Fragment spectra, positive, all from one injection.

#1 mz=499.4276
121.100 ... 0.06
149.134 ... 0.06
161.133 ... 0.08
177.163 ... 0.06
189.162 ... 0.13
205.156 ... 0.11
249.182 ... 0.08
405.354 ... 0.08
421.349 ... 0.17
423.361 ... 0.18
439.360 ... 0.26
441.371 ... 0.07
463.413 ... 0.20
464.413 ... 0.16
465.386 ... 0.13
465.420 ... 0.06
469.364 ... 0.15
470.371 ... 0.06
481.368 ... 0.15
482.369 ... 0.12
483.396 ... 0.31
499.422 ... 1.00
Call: Best ion formula, uncertain: C32H55N2O2+. This ion alone may not settle the call. Elutes at 907 s.

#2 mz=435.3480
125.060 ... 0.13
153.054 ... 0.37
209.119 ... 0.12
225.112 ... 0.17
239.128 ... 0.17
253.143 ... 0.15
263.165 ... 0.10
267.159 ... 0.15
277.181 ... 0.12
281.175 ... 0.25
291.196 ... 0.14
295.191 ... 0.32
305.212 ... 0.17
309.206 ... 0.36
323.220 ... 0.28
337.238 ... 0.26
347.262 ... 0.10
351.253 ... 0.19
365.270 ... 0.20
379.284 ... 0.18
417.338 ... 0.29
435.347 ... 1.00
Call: Best ion formula, uncertain: C27H47O4+. Elutes at 911 s.
Peak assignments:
125.060 = C7H9O2+
153.054 = C8H9O3+
225.112 = C12H17O4+
239.128 = C13H19O4+ (C14H28 lost)
253.143 = C14H21O4+ (C13H26 lost)
263.165 = C16H23O3+ (C11H24O lost)
267.159 = C15H23O4+ (C12H24 lost)
277.181 = C17H25O3+ (C10H22O lost)
281.175 = C16H25O4+ (C11H22 lost)
291.196 = C18H27O3+ (C9H20O lost)
295.191 = C17H27O4+ (C10H20 lost)
305.212 = C19H29O3+ (C8H18O lost)
309.206 = C18H29O4+ (C9H18 lost)
323.220 = C19H31O4+ (C8H16 lost)
337.238 = C20H33O4+ (C7H14 lost)
351.253 = C21H35O4+ (C6H12 lost)
365.270 = C22H37O4+ (C5H10 lost)
379.284 = C23H39O4+ (C4H8 lost)
417.338 = C27H45O3+ (H2O lost)
435.347 = precursor

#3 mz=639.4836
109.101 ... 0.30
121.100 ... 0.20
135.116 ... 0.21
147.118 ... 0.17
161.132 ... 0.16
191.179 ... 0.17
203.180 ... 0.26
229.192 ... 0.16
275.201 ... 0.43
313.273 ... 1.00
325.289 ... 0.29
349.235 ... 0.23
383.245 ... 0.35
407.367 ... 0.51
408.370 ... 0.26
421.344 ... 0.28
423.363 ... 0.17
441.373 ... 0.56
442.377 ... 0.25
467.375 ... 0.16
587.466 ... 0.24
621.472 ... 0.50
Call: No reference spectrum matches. No confident formula. Precursor loses H2O to 621.472. Small ions: 109.101 C8H13+. Elutes at 916 s.

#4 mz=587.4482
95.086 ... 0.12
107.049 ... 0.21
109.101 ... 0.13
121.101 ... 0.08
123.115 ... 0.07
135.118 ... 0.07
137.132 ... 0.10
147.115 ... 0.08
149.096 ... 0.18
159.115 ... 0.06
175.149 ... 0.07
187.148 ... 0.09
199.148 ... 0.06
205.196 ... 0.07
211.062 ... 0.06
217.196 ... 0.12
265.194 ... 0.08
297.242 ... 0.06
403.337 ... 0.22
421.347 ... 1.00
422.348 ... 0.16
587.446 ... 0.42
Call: Best ion formula, uncertain: C40H59O3+. Elutes at 915 s.
Peak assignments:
95.086 = C7H11+
107.049 = C7H7O+
109.101 = C8H13+
137.132 = C10H17+
149.096 = C10H13O+
187.148 = C14H19+
199.148 = C15H19+
205.196 = C15H25+
217.196 = C16H25+
265.194 = C20H25+
297.242 = C18H33O3+
403.337 = C30H43+ (C10H16O3 lost)
421.347 = C30H45O+ (C10H14O2 lost)
587.446 = precursor

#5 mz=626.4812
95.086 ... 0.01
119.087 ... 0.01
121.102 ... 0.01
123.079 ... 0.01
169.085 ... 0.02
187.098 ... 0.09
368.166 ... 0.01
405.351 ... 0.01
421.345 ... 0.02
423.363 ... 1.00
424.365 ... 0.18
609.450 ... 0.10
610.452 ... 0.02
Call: Best ion formula, uncertain: C39H64NO5+. Elutes at 912 s.
Ranked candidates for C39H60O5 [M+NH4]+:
C=C(C)C1CCC2(COC(=O)CC3(CC(=O)O)CCCC3)CCC3(C)C(CCC4C5(C)CCC(=O)C(C)(C)C5CCC43C)C12, p=0.26
other, p=0.74
Peak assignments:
187.098 = C9H15O4+
423.363 = C30H47O+
609.450 = C39H61O5+ (NH3 lost)

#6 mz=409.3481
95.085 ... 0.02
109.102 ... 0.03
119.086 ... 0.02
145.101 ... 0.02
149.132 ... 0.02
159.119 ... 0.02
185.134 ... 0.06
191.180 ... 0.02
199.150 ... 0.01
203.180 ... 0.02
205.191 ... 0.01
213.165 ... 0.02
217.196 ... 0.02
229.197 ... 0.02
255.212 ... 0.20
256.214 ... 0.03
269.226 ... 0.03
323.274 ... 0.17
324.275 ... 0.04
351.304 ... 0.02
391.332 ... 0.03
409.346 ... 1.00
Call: Best ion formula, uncertain: C29H45O+. Elutes at 906 s.
Peak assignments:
95.085 = C7H11+
119.086 = C9H11+
145.101 = C11H13+
217.196 = C16H25+ (C13H20O lost)
255.212 = C19H27+ (C10H18O lost)
269.226 = C20H29+ (C9H16O lost)
323.274 = C24H35+ (C5H10O lost)
351.304 = C26H39+ (C3H6O lost)
409.346 = precursor

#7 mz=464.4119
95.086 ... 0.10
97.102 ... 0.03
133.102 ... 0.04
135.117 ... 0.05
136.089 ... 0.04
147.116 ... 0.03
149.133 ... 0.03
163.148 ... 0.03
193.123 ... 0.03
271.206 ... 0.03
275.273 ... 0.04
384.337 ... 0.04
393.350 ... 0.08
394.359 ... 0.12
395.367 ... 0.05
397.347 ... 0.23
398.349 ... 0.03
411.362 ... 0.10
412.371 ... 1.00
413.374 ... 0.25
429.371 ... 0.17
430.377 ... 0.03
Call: C29H54NO3+; most likely C29H50O3 as [M+NH4]+. No structure assigned. Elutes at 909 s.
Peak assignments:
95.086 = C7H11+
275.273 = C20H35+ (C9H19NO3 lost)
393.350 = C29H45+ (H9NO3 lost)
394.359 = C29H46+•
397.347 = C28H45O+ (CH9NO2 lost)
411.362 = C29H47O+ (2 H2O + NH3 lost)
412.371 = C29H48O+•
429.371 = C29H49O2+ (H2O + NH3 lost)

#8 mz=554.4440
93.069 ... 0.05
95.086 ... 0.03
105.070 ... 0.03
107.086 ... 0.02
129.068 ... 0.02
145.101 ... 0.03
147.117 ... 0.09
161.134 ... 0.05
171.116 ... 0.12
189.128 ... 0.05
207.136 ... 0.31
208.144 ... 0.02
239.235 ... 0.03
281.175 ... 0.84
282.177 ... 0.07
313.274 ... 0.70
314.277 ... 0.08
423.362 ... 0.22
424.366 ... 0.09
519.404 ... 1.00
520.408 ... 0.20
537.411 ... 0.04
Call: Best ion formula, uncertain: C32H60NO6+. Elutes at 904 s.
Peak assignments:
147.117 = C11H15+
171.116 = C13H15+
189.128 = C13H17O+
281.175 = C16H25O4+
313.274 = C19H37O3+
423.362 = C30H47O+ (C2H13NO5 lost)
519.404 = C32H55O5+ (H2O + NH3 lost)

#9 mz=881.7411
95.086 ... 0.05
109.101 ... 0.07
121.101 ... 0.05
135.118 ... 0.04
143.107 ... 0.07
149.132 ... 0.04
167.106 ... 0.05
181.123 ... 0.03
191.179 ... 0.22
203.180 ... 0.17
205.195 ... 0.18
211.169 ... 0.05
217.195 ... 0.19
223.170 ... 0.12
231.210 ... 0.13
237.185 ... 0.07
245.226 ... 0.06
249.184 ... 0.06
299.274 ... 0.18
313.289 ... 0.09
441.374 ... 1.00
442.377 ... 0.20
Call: Best ion formula, uncertain: C60H97O4+. Elutes at 908 s.
Peak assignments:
95.086 = C7H11+
109.101 = C8H13+
143.107 = C8H15O2+
167.106 = C10H15O2+
205.195 = C15H25+
211.169 = C13H23O2+
217.195 = C16H25+
223.170 = C14H23O2+
231.210 = C17H27+
237.185 = C15H25O2+
245.226 = C18H29+
249.184 = C16H25O2+
299.274 = C22H35+
313.289 = C23H37+
441.374 = C30H49O2+

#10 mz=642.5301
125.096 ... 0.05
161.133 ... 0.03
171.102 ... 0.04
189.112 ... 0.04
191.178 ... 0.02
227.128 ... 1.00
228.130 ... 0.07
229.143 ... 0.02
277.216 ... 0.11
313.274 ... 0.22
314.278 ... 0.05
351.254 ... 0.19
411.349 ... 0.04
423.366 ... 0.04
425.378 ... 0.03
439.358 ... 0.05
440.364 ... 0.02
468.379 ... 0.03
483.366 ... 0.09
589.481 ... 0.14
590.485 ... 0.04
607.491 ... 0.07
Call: Best ion formula, uncertain: C37H72NO7+. Elutes at 924 s.
Peak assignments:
125.096 = C8H13O+
189.112 = C9H17O4+
227.128 = C12H19O4+
277.216 = C18H29O2+
313.274 = C19H37O3+
351.254 = C21H35O4+
411.349 = C25H47O4+
483.366 = C28H51O6+ (C9H21NO lost)
589.481 = C37H65O5+ (2 H2O + NH3 lost)
607.491 = C37H67O6+ (H2O + NH3 lost)

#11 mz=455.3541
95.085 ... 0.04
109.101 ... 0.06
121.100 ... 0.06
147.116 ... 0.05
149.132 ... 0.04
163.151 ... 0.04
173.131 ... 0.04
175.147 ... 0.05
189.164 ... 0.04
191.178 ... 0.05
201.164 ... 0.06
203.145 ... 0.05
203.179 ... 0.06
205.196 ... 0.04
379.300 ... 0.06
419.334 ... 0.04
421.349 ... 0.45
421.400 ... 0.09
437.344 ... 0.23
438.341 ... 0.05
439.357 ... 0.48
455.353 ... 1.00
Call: Ion formula C30H47O3+; adduct and structure open. Elutes at 916 s.

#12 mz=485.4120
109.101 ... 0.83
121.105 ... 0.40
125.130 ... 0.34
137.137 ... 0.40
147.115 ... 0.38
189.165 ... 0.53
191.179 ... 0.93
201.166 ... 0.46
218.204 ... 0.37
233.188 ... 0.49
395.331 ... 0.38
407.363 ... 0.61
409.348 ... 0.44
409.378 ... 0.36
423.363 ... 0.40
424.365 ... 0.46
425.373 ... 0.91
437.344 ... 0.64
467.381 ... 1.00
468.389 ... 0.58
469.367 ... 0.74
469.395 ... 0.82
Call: Best ion formula, uncertain: C31H53N2O2+. Elutes at 923 s.

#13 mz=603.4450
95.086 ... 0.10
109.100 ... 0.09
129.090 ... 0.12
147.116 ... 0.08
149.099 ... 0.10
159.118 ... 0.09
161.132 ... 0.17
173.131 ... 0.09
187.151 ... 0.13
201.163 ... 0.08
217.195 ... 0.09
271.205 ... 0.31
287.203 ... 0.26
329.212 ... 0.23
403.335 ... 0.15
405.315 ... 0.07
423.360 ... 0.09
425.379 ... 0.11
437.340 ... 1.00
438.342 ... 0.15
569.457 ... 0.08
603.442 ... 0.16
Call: Best ion formula, uncertain: C40H59O4+. Elutes at 918 s.
Peak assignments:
95.086 = C7H11+
147.116 = C11H15+
159.118 = C12H15+
173.131 = C13H17+
201.163 = C15H21+
217.195 = C16H25+
271.205 = C19H27O+
329.212 = C21H29O3+
403.335 = C30H43+
405.315 = C29H41O+ (C11H18O3 lost)
423.360 = C30H47O+ (C10H12O3 lost)
425.379 = C30H49O+ (C10H10O3 lost)
437.340 = C30H45O2+ (C10H14O2 lost)
603.442 = precursor

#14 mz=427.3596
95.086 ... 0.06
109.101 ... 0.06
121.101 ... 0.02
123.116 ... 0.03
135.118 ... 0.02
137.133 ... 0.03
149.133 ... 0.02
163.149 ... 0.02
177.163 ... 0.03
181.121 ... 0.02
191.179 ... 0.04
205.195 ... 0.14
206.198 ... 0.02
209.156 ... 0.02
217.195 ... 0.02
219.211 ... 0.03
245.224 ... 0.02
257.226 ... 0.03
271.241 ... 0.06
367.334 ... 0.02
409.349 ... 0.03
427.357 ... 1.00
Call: C29H47O2+; most likely C29H46O2 as [M+H]+. No structure assigned. Elutes at 918 s.
Peak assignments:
95.086 = C7H11+
109.101 = C8H13+
137.133 = C10H17+
177.163 = C13H21+
205.195 = C15H25+
217.195 = C16H25+
219.211 = C16H27+
257.226 = C19H29+ (C10H18O2 lost)
271.241 = C20H31+ (C9H16O2 lost)
367.334 = C27H43+ (C2H4O2 lost)
427.357 = precursor

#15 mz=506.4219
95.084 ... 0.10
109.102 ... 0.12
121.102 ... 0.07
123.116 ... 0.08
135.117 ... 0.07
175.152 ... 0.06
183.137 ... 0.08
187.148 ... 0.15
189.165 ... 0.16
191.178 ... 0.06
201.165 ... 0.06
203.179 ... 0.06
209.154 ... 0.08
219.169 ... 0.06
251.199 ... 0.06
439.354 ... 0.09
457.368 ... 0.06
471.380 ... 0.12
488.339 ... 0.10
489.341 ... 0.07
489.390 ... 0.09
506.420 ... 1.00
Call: Best ion formula, uncertain: C31H56NO4+. Elutes at 912 s.

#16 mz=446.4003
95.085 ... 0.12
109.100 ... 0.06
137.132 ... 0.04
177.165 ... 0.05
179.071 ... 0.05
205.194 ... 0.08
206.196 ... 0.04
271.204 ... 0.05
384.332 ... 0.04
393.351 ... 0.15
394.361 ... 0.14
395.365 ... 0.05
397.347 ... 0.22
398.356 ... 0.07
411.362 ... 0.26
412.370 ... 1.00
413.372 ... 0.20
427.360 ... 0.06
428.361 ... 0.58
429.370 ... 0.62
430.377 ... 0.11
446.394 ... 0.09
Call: C29H52NO2+; most likely C29H48O2 as [M+NH4]+. No structure assigned. Elutes at 909 s.
Peak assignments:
95.085 = C7H11+
137.132 = C10H17+
177.165 = C13H21+
205.194 = C15H25+
393.351 = C29H45+ (2 H2O + NH3 lost)
394.361 = C29H46+•
397.347 = C28H45O+ (CH7NO lost)
411.362 = C29H47O+ (H2O + NH3 lost)
412.370 = C29H48O+•
429.370 = C29H49O2+ (NH3 lost)
446.394 = precursor

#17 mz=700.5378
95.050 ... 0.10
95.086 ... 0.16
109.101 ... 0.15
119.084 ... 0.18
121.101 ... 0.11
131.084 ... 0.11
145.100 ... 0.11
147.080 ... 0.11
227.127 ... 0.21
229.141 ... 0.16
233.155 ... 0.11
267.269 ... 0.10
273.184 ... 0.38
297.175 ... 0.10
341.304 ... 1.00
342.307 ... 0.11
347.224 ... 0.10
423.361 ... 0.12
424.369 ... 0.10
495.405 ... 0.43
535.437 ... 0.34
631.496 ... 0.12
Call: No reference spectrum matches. No confident formula. Small ions: 109.101 C8H13+, 95.086 C7H11+, 95.050 C6H7O+. Elutes at 910 s.

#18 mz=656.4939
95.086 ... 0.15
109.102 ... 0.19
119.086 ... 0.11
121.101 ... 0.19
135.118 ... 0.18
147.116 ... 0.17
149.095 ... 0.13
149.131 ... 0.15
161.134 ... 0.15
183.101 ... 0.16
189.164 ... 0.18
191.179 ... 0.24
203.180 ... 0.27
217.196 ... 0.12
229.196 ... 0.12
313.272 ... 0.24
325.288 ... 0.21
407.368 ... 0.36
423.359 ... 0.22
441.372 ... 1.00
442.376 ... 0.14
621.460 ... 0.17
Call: Best ion formula, uncertain: C40H66NO6+. Elutes at 910 s.
Peak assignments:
95.086 = C7H11+
109.102 = C8H13+
119.086 = C9H11+
147.116 = C11H15+
183.101 = C10H15O3+
217.196 = C16H25+
229.196 = C17H25+
313.272 = C19H37O3+
325.288 = C24H37+
407.368 = C30H47+
441.372 = C30H49O2+

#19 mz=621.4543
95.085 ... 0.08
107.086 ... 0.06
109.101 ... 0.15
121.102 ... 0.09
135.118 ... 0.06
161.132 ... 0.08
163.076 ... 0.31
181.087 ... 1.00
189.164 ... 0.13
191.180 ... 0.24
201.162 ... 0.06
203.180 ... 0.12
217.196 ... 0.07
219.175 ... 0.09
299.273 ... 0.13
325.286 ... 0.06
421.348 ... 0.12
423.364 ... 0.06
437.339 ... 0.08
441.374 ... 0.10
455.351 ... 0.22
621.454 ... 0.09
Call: Best ion formula, uncertain: C40H61O5+. Elutes at 915 s.
Peak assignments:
95.085 = C7H11+
107.086 = C8H11+
109.101 = C8H13+
163.076 = C10H11O2+
181.087 = C10H13O3+
217.196 = C16H25+
219.175 = C15H23O+
299.273 = C22H35+
421.348 = C30H45O+
423.364 = C30H47O+ (C10H14O4 lost)
437.339 = C30H45O2+ (C10H16O3 lost)
441.374 = C30H49O2+ (C10H12O3 lost)
455.351 = C30H47O3+ (C10H14O2 lost)
621.454 = precursor

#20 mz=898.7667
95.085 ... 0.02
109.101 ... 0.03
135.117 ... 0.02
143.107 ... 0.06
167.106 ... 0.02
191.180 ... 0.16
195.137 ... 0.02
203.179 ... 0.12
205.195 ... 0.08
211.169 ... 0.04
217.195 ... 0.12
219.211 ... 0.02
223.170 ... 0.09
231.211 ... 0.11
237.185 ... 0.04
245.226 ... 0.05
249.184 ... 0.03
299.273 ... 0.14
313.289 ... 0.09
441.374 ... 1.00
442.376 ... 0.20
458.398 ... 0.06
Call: Best ion formula, uncertain: C60H100NO4+. This ion alone may not settle the call. Elutes at 909 s.
Peak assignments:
143.107 = C8H15O2+
205.195 = C15H25+
217.195 = C16H25+
223.170 = C14H23O2+
231.211 = C17H27+
237.185 = C15H25O2+
245.226 = C18H29+
299.273 = C22H35+
313.289 = C23H37+
441.374 = C30H49O2+
458.398 = C30H52NO2+

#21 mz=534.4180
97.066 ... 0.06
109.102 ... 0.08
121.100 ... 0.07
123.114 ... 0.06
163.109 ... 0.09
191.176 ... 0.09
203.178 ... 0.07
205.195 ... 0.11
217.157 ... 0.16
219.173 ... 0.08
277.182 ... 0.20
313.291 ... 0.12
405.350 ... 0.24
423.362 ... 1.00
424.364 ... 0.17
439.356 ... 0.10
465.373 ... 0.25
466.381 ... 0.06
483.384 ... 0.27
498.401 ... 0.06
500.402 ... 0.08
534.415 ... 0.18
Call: Best ion formula, uncertain: C32H56NO5+. Elutes at 917 s.
Ranked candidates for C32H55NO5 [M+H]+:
CC(C)(O)C1CCC(C)(C2CCC3(C)C2C(O)CC2C4(C)CCC(OC(=O)CN)C(C)(C)C4CCC23C)O1, p=0.20
other, p=0.80
Peak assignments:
109.102 = C8H13+
205.195 = C15H25+
217.157 = C15H21O+
219.173 = C15H23O+
277.182 = C20H23N+•
313.291 = C23H37+
405.350 = C30H45+ (C2H11NO5 lost)
423.362 = C30H47O+ (C2H9NO4 lost)
439.356 = C30H47O2+ (C2H9NO3 lost)
534.415 = precursor

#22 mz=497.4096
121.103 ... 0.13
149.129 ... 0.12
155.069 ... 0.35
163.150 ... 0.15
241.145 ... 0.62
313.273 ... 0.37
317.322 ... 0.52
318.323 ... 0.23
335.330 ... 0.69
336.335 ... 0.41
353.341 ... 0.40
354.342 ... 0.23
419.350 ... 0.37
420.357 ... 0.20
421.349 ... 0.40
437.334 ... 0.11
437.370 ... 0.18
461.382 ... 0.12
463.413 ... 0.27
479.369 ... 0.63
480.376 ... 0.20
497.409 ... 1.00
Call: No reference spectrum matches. No confident formula. Elutes at 917 s.

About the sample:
Source given for the study: eudicotyledons
Acquired on: Maxis II q-TOF
Preparation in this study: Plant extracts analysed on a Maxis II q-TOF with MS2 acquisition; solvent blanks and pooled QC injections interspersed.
Project: Various plant parts
Repository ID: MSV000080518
